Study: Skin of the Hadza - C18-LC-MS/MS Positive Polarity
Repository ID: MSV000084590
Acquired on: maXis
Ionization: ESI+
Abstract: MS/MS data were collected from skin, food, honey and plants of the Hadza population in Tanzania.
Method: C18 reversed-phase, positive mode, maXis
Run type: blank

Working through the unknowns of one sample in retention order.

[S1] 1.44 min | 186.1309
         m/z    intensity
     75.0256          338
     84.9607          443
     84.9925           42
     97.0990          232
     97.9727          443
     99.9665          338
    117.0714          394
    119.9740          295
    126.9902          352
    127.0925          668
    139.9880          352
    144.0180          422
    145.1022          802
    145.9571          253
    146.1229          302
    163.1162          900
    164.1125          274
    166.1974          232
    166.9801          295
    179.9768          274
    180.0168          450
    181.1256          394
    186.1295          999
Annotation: Low-mass fragments fit 117.0714 C9H9+.

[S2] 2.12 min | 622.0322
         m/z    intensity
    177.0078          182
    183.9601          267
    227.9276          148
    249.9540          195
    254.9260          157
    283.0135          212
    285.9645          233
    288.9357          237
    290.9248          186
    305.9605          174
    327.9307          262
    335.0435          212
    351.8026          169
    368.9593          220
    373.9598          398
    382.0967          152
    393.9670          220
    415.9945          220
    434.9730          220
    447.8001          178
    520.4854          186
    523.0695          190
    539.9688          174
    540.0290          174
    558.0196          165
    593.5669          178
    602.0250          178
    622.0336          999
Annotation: Losses from the precursor: HF to 602.0250, CH2O2 + H2O to 558.0196.

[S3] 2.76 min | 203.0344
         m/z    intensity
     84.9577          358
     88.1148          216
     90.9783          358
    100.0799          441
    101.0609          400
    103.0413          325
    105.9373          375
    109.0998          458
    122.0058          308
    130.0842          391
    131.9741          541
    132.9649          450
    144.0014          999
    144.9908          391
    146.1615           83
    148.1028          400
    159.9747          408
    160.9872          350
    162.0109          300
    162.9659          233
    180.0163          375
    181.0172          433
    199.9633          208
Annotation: Losses from the precursor: C3H6 to 160.9872.

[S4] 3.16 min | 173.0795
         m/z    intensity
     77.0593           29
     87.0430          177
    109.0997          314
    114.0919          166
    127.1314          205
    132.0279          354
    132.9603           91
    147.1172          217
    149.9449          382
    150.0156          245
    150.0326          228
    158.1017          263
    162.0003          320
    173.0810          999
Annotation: Low-mass fragments fit 87.0430 C4H7O2+, 77.0593 C3H9O2+.

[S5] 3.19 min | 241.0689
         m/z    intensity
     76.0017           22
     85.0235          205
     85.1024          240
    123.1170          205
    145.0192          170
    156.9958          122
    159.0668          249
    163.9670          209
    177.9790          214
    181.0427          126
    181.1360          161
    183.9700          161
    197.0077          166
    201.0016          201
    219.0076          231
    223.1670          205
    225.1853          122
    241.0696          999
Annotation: Ion formula probably C9H14NaO6+. A better scan would help confirm this.

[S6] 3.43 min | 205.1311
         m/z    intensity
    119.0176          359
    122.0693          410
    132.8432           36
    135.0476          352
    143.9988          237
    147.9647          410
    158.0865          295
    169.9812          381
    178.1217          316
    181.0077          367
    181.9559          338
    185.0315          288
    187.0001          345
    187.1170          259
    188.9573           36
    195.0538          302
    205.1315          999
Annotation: The ion is C10H18N2NaO+. This ion alone may not settle the call. Some main peaks are unassigned, so the spectrum may be mixed.

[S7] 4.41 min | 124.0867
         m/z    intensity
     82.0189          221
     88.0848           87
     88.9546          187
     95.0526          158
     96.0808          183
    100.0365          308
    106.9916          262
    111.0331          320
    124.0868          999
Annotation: Ion formula probably C6H10N3+. A better scan would help confirm this.

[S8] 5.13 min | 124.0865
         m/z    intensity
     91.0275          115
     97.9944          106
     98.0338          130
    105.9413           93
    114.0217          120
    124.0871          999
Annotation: The ion is C6H10N3+. A better scan would help confirm this.

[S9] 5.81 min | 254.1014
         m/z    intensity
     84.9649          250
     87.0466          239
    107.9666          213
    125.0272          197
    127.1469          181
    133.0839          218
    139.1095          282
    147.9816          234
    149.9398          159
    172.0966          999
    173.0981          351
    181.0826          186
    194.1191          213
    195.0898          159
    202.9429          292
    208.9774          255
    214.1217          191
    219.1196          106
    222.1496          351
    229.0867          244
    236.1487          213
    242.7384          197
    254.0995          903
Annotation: [M+Na]+ of C10H17NO5; best candidate, uncertain: 2-[acetyl(2-acetyloxyethyl)amino]ethyl acetate, CC(=O)OCCN(CCOC(C)=O)C(C)=O. Some main peaks are unassigned, so the spectrum may be mixed.

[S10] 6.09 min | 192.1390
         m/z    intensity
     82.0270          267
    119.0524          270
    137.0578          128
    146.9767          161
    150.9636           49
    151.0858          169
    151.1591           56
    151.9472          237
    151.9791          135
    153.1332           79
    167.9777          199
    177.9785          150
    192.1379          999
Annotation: The ion is C12H18NO+. A better scan would help confirm this. Some main peaks are unassigned, so the spectrum may be mixed.

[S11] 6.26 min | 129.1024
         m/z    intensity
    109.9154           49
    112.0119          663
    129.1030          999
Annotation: Ion formula probably C6H13N2O+. A better scan would help confirm this.

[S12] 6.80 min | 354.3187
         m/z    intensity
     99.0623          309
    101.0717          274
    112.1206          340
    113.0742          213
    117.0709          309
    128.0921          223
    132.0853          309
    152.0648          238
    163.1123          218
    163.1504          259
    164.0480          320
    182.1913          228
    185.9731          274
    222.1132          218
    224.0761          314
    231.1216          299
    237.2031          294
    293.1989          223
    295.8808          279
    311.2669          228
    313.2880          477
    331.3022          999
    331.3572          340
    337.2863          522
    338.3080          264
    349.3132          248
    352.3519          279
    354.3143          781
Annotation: Low-mass fragments fit 117.0709 C9H9+, 101.0717 C4H9N2O+.

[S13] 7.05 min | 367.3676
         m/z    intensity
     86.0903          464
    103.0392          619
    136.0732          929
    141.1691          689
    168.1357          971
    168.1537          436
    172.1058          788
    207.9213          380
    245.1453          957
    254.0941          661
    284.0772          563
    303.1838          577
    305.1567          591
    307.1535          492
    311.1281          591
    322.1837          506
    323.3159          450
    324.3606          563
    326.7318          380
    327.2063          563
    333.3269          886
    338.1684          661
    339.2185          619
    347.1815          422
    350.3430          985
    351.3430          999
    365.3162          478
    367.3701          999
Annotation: Ion formula probably C23H47N2O+. A better scan would help confirm this. Some main peaks are unassigned, so the spectrum may be mixed.

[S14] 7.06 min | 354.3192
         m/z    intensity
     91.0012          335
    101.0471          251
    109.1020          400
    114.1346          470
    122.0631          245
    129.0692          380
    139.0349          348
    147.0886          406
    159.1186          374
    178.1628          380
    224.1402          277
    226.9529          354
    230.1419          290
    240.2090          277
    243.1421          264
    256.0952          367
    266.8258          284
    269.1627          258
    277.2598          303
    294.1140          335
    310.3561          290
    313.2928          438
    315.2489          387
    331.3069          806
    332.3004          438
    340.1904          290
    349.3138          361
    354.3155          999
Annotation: Low-mass fragments fit 109.1020 C8H13+.

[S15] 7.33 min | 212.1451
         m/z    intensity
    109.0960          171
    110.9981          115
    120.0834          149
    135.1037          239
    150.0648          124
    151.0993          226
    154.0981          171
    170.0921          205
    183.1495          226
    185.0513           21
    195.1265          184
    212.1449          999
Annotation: Ion formula probably C15H18N+. A better scan would help confirm this.

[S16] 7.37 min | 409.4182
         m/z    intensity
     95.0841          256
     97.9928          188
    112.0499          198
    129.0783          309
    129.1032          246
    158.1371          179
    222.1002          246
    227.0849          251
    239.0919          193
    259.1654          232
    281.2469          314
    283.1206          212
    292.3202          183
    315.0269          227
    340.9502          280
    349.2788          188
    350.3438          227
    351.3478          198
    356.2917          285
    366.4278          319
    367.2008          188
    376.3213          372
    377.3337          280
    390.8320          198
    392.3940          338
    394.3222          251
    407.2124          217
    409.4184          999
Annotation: Losses from the precursor: NH3 to 392.3940, C3H9N to 350.3438. Low-mass fragments fit 112.0499 C4H6N3O+.

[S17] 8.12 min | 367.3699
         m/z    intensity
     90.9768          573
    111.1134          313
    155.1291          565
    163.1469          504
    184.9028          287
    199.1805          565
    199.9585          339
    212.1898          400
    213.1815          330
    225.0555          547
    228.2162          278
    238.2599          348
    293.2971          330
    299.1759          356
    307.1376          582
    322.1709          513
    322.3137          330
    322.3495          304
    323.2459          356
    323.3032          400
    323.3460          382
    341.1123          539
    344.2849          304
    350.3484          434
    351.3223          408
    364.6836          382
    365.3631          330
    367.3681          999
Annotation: Losses from the precursor: CH3NO to 322.3495, C2H7N to 322.3137.

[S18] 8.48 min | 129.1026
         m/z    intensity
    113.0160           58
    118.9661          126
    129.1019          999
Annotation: Ion formula probably C6H13N2O+. A better scan would help confirm this.

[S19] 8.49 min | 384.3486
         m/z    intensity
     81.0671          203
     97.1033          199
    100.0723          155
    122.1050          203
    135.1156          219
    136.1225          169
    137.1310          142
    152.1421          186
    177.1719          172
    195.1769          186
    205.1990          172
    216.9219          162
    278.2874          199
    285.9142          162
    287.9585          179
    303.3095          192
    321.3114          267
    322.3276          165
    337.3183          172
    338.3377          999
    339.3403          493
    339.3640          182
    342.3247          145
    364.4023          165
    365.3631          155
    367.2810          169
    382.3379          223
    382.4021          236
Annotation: Ion formula probably C23H46NO3+. Some main peaks are unassigned, so the spectrum may be mixed.
